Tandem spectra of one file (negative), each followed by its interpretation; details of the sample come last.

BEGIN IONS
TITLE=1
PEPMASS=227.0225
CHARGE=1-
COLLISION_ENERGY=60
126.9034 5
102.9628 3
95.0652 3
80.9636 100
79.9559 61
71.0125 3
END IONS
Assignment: Likely inorganic or metal-containing ion. Estimated probability 0.80. tR 1.6 min.

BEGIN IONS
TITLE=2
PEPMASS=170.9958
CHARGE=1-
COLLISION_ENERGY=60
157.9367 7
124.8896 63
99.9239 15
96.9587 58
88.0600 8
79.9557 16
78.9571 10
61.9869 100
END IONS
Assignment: Likely inorganic or metal-containing ion. Estimated probability 0.80. tR 1.6 min.

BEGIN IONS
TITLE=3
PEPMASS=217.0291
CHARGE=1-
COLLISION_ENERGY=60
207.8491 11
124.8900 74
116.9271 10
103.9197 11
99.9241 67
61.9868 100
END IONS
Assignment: Likely inorganic or metal-containing ion. Estimated probability 0.65. The spectrum may be mixed. tR 1.6 min.

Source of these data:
Species: Rattus norvegicus
Acquired on: Thermo Q Exactive Orbitrap
Time: 2 weeks
Dose: 100 mg/kg body weight
Material: feces
Health: CCl4-induced liver fibrosis
This injection: chromatography: Reversed phase; ACQUITY UPLC HSS T3 (100 x 2.1mm, 1.8um); treatment: 40% CCl4 + corn oil(Two times each week)
Study: Bashaga Mongolian medicine anti-liver based on ' intestinal flora-tryptophan metabolism-liver axis ' Study on the mechanism of fiber action
Accession: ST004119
